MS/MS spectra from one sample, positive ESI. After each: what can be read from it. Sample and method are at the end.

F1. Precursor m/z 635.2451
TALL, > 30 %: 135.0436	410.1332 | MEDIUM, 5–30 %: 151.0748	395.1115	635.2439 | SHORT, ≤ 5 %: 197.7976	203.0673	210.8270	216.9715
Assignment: Ranked ion formulas (unconfirmed): C30H39N2O13+, score 0.14. Retention 8.7 min.

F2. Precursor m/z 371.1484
TALL, > 30 %: 135.0439 [C8H7O2+] | MEDIUM, 5–30 %: 151.0753 [C9H11O2+]	177.0910 [C11H13O2+] | SHORT, ≤ 5 %: 121.0647	131.0491	145.0648	146.0725	147.0439	149.0597 [C9H9O2+]	161.0597	163.0387	165.0545	175.0389	189.0912	199.0753	303.1014
Assignment: Tentatively Kusunokinin, COc1ccc(CC2COC(=O)C2Cc2ccc3c(c2)OCO3)cc1OC (C21H22O6, [M+H]+). Class: Furanoid lignans. Estimated probability 0.68. Retention 8.7 min.
Candidates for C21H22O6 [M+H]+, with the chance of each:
- Kusunokinin, COc1ccc(CC2COC(=O)C2Cc2ccc3c(c2)OCO3)cc1OC: 68%
- COc1ccc(CC2COC(=O)C2Cc2cccc3c2OCO3)cc1OC: 4%
- not listed: 28%

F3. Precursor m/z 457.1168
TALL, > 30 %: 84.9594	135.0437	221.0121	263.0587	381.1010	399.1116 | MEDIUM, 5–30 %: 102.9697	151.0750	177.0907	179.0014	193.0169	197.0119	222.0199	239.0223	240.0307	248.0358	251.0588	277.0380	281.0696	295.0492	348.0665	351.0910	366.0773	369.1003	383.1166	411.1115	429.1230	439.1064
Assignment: Probably not a sample metabolite as such: calcium adduct ion, CaC14H29N2O10S+. Estimated probability 0.54. Retention 8.7 min.

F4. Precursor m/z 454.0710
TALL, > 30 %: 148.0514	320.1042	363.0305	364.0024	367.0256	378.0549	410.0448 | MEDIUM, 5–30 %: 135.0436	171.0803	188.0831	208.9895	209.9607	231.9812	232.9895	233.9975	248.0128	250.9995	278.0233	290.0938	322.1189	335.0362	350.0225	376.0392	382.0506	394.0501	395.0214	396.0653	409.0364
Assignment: Likely metal adduct ion. Estimated probability 0.69. Retention 8.7 min.

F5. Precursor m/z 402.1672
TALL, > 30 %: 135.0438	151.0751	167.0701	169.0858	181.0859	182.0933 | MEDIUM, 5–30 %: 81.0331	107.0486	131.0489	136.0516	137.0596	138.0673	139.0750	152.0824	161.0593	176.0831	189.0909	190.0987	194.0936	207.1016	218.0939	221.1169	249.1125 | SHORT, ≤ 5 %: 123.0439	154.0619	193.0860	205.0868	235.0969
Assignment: Small ions: 169.0858 C9H13O3+, 167.0701 C9H11O3+, 137.0596 C8H9O2+, 107.0486 C7H7O+, 81.0331 C5H5O+. Retention 8.7 min.

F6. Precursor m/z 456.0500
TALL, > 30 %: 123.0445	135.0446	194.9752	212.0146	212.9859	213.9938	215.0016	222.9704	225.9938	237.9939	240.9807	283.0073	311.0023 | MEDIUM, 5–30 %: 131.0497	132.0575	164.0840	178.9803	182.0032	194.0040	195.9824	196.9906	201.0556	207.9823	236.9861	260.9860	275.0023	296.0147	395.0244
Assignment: Likely metal adduct ion. Estimated probability 0.59. Retention 8.8 min.

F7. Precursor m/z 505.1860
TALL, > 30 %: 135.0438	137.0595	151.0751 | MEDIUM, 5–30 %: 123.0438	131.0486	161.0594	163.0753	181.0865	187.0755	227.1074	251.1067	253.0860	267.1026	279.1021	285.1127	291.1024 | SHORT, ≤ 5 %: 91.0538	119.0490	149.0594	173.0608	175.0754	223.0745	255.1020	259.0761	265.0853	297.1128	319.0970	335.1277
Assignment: Small ions: 151.0751 C9H11O2+, 137.0595 C8H9O2+, 123.0438 C7H7O2+. Retention 8.8 min.

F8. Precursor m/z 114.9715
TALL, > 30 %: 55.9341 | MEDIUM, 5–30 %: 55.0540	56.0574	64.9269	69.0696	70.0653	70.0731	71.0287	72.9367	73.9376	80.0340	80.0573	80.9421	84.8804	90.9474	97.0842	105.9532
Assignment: Probably not a sample metabolite as such: iron adduct ion, FeC2H5NO+. Estimated probability 0.97. Retention 8.9 min.

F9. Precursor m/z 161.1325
TALL, > 30 %: 55.9342	78.9302	91.0538 [C7H7+]	96.9407	105.0695 [C8H9+]	119.0853 [C9H11+]	146.0835 | MEDIUM, 5–30 %: 55.0540 [C4H7+]	57.9324	61.9275	67.0539 [C5H7+]	72.9368	74.9352	79.0539 [C6H7+]	81.0695 [C6H9+]	90.9473	93.0696 [C7H9+]	95.0488	103.0540 [C8H7+]	114.9709	117.0697 [C9H9+]	119.9568	120.0235	133.1008 [C10H13+]	138.0342 | SHORT, ≤ 5 %: 71.9292	73.9270	131.0862
Assignment: Ion formula probably C12H17+. Estimated probability 0.82. Retention 8.9 min.
Candidates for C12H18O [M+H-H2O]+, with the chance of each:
- 1-ethenyl-2-methyl-5-prop-1-en-2-ylcyclohex-2-en-1-ol, C=CC1(O)CC(C(=C)C)CC=C1C: 9%
- CC1(C)C2CC=C(C3(O)CC3)C1C2: 9%
- 3-(6,6-dimethyl-2-bicyclo[3.1.1]hept-2-enyl)prop-2-en-1-ol, CC1(C)C2CC=C(C=CCO)C1C2: 3%
- not listed: 79%

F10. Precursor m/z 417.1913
TALL, > 30 %: 181.0857 [C10H13O3+] | MEDIUM, 5–30 %: 151.0752 [C9H11O2+]	177.0910 [C11H13O2+] | SHORT, ≤ 5 %: 121.0646	136.0517	145.0645	146.0724	148.0517	162.0673	166.0623	179.0705	189.0909 [C12H13O2+]	203.1066	209.0807	221.0809	223.0964	261.1120	308.1407	319.1329	335.1275	350.1506
Assignment: Tentatively COc1ccc(CC2COC(=O)C2Cc2cc(OC)c(OC)c(OC)c2)cc1OC (C23H28O7, [M+H]+). Class: Furanoid lignans. Estimated probability 0.54. Retention 8.9 min.
Candidates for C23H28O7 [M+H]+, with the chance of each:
- COc1ccc(CC2COC(=O)C2Cc2cc(OC)c(OC)c(OC)c2)cc1OC: 54%
- not listed: 46%

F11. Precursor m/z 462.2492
TALL, > 30 %: 177.0911 [C11H13O2+]	181.0859 [C10H13O3+] | MEDIUM, 5–30 %: 151.0751 [C9H11O2+]	189.0914 [C12H13O2+]	221.0814	399.1818 | SHORT, ≤ 5 %: 112.0540	223.0976	298.1818	350.1518
Assignment: Ion formula probably C25H36NO7+. Estimated probability 0.73. Retention 8.9 min.

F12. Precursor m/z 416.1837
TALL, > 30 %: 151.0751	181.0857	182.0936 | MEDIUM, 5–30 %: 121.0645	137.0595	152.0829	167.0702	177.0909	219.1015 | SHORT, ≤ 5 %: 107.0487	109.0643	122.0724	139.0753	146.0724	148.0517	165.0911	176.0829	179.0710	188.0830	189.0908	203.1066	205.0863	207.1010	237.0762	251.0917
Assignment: Small ions: 167.0702 C9H11O3+, 121.0645 C8H9O+. Ranked ion formulas (unconfirmed): C19H31NO7P+, score 0.23. Retention 8.9 min.

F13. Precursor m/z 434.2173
TALL, > 30 %: 177.0912 [C11H13O2+]	181.0860 [C10H13O3+] | MEDIUM, 5–30 %: 151.0754 [C9H11O2+]	221.0812 | SHORT, ≤ 5 %: 121.0648	145.0648	146.0727	149.0597	166.0626	179.0706	189.0912	195.1016	203.1069	209.0810	223.0967	235.0970	261.1123	308.1411	319.1333	349.1438	350.1512	399.1802
Assignment: Tentatively COc1ccc(CC2COC(=O)C2Cc2cc(OC)c(OC)c(OC)c2)cc1OC (C23H28O7, [M+NH4]+). Class: Furanoid lignans. Estimated probability 0.61. Retention 8.9 min.
Candidates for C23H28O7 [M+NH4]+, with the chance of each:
- COc1ccc(CC2COC(=O)C2Cc2cc(OC)c(OC)c(OC)c2)cc1OC: 61%
- not listed: 39%

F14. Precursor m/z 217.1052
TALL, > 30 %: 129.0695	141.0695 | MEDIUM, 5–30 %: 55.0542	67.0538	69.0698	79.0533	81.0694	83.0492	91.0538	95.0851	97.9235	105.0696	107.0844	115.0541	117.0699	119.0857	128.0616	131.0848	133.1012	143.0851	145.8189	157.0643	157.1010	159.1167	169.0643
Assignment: Ranked ion formulas (unconfirmed): C14H17S+, score 0.57. Under C14H17S+: main product ions: 159.1167 C12H15+, 157.1010 C12H13+, 143.0851 C11H11+, 141.0695 C11H9+, 133.1012 C10H13+, 131.0848 C10H11+, 129.0695 C10H9+, 119.0857 C9H11+, 117.0699 C9H9+, 115.0541 C9H7+, 107.0844 C8H11+, 105.0696 C8H9+, 95.0851 C7H11+, 91.0538 C7H7+, 81.0694 C6H9+, 79.0533 C6H7+, 69.0698 C5H9+, 67.0538 C5H7+, 55.0542 C4H7+. Retention 9.1 min.

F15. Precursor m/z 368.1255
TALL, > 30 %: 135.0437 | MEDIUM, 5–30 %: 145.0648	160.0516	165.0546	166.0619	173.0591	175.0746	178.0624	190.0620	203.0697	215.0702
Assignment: Ranked ion formulas (unconfirmed): C17H23NO6P+, score 0.21. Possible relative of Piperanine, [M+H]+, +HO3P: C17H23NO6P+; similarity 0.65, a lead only. Retention 9.1 min.

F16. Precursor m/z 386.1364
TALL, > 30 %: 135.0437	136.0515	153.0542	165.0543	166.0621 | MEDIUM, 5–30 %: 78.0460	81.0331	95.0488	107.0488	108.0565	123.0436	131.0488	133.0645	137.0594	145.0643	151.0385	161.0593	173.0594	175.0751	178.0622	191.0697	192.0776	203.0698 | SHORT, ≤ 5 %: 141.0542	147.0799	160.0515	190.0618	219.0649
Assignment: Small ions: 153.0542 C8H9O3+, 123.0436 C7H7O2+, 107.0488 C7H7O+, 95.0488 C6H7O+, 81.0331 C5H5O+. Ranked ion formulas (unconfirmed): C17H25NO7P+, score 0.12. Retention 9.1 min.

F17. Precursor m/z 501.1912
TALL, > 30 %: 135.0436 [C8H7O2+]	249.0909 [C17H13O2+]	281.1173 [C18H17O3+] | MEDIUM, 5–30 %: 131.0488 [C9H7O+]	161.0591 [C10H9O2+]	250.0990 [C17H14O2+•]	263.1065 [C18H15O2+]	266.0931 [C17H14O3+•]	293.1173 [C19H17O3+] | SHORT, ≤ 5 %: 241.2138	257.0012	278.0927	279.1009
Assignment: Ion formula probably C30H29O7+. Estimated probability 0.87. Retention 9.1 min.

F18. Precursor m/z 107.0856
TALL, > 30 %: 67.0539 [C5H7+]	81.0695 [C6H9+] | MEDIUM, 5–30 %: 53.0383 [C4H5+]	55.0540 [C4H7+]	65.0383 [C5H5+]	69.0695 [C5H9+]	70.9414	79.0538 [C6H7+]	88.9520 | SHORT, ≤ 5 %: 56.9645	80.0616	86.0059	91.0539	94.0409	94.0774	95.0491	107.0852 [precursor]
Assignment: The ion is C8H11+. This scan alone may not settle the call. Estimated probability 0.98. Retention 9.2 min.

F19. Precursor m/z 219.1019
TALL, > 30 %: 109.1008 | MEDIUM, 5–30 %: 55.0540 [C4H7+]	67.0539 [C5H7+]	69.0696 [C5H9+]	79.0539 [C6H7+]	81.0695 [C6H9+]	91.0539 [C7H7+]	93.0696 [C7H9+]	95.0852 [C7H11+]	105.0696 [C8H9+]	107.0852 [C8H11+]	119.0853 [C9H11+]	121.1009 [C9H13+]	131.0853 [C10H11+]	133.1009 [C10H13+]	145.1010 [C11H13+]	159.1166	174.0673 | SHORT, ≤ 5 %: 83.0488 [C5H7O+]	95.0487	109.0644	111.0801	117.0696	125.0958	129.0696 [C10H9+]	135.1166 [C10H15+]	141.0695	161.1322
Assignment: C13H15O3+; most likely C13H14O3 as [M+H]+. No structure assigned. Estimated probability 0.81. Retention 9.2 min.

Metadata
Species: Piper nigrum
Method: Orbitrap ID-X, LC-MS/MS
Study: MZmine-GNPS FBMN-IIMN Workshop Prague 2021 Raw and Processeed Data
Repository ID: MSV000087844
